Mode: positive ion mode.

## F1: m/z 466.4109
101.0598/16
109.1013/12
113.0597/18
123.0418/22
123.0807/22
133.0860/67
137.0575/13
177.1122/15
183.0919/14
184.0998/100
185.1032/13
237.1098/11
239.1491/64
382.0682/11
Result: Fragments with one fitting formula: 133.0860 C6H13O3+, 113.0597 C6H9O2+, 109.1013 C8H13+, 101.0598 C5H9O2+. Possible markers: 133.0860 (polyethylene glycol unit). Elutes at 8.1 min.

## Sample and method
Acquired on: Q Exactive
Study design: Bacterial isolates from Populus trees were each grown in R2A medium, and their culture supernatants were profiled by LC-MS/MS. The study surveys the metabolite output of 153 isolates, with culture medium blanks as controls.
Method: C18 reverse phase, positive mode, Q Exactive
Run type: blank
Study: Populus trees 153 microbial isolates
